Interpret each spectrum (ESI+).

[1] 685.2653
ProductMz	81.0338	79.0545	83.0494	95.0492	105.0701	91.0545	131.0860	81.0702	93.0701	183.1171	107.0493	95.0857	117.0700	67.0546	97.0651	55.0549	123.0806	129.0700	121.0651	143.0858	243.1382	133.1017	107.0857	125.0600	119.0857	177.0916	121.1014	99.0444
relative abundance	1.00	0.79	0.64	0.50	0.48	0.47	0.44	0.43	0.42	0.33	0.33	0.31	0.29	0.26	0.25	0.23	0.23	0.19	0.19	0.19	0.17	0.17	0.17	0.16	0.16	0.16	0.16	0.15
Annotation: By mass alone: 143.0858 C11H11+, 133.1017 C10H13+, 131.0860 C10H11+, 129.0700 C10H9+, 125.0600 C7H9O2+, 123.0806 C8H11O+, 121.1014 C9H13+, 121.0651 C8H9O+, 119.0857 C9H11+, 117.0700 C9H9+, 107.0857 C8H11+, 107.0493 C7H7O+, 105.0701 C8H9+, 99.0444 C5H7O2+, 97.0651 C6H9O+, 95.0857 C7H11+, 95.0492 C6H7O+, 93.0701 C7H9+, 91.0545 C7H7+, 83.0494 C5H7O+, 81.0702 C6H9+, 81.0338 C5H5O+, 79.0545 C6H7+, 67.0546 C5H7+, 55.0549 C4H7+. Ranked ion formulas (unconfirmed): C27H45N2O18+ 0.49; C39H41O11+ 0.41. Retention time: 4.7 min.

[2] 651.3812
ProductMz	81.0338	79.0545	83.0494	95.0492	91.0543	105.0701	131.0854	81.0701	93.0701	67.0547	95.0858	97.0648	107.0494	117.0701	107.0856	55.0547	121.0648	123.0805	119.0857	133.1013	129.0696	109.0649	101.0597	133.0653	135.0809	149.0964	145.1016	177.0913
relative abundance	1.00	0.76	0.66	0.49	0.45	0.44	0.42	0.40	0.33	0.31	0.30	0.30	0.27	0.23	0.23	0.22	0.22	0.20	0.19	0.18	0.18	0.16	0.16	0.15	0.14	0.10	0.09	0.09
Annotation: By mass alone: 149.0964 C10H13O+, 145.1016 C11H13+, 135.0809 C9H11O+, 133.1013 C10H13+, 131.0854 C10H11+, 129.0696 C10H9+, 123.0805 C8H11O+, 119.0857 C9H11+, 117.0701 C9H9+, 109.0649 C7H9O+, 107.0856 C8H11+, 107.0494 C7H7O+, 105.0701 C8H9+, 101.0597 C5H9O2+, 97.0648 C6H9O+, 95.0858 C7H11+, 95.0492 C6H7O+, 93.0701 C7H9+, 91.0543 C7H7+, 83.0494 C5H7O+, 81.0701 C6H9+, 81.0338 C5H5O+, 79.0545 C6H7+, 67.0547 C5H7+, 55.0547 C4H7+. Ranked ion formulas (unconfirmed): C39H56O6P+ 0.40. Retention time: 4.7 min.

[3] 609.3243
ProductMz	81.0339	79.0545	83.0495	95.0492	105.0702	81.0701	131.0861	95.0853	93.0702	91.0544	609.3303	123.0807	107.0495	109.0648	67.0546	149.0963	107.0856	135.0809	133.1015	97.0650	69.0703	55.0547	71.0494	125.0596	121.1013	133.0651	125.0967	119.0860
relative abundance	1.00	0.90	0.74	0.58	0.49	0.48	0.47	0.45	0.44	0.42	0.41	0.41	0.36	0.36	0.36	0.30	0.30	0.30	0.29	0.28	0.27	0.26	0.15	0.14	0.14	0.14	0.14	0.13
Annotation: By mass alone: 149.0963 C10H13O+, 135.0809 C9H11O+, 133.1015 C10H13+, 131.0861 C10H11+, 125.0967 C8H13O+, 123.0807 C8H11O+, 121.1013 C9H13+, 119.0860 C9H11+, 109.0648 C7H9O+, 107.0856 C8H11+, 107.0495 C7H7O+, 105.0702 C8H9+, 97.0650 C6H9O+, 95.0853 C7H11+, 95.0492 C6H7O+, 93.0702 C7H9+, 91.0544 C7H7+, 83.0495 C5H7O+, 81.0701 C6H9+, 81.0339 C5H5O+, 79.0545 C6H7+, 71.0494 C4H7O+, 69.0703 C5H9+, 67.0546 C5H7+, 55.0547 C4H7+. Ranked ion formulas (unconfirmed): C32H49O11+ 0.14. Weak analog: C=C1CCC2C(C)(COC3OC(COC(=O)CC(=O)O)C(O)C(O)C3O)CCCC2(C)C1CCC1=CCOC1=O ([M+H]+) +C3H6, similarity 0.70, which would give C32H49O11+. Retention time: 4.7 min.

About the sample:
Organism or sample type: Homo sapiens
MS platform: Q Exactive
Preparation in this study: Swabs extracted with 100% water, 50% or 90% ethanol, or 50% or 90% methanol; C18 reversed-phase UHPLC, Q Exactive, positive mode LC-MS/MS.
Sample: material: feces; extract: 90% methanol; swab type: S2; method: C18 RP-UHPLC Q Exactive positive
Study: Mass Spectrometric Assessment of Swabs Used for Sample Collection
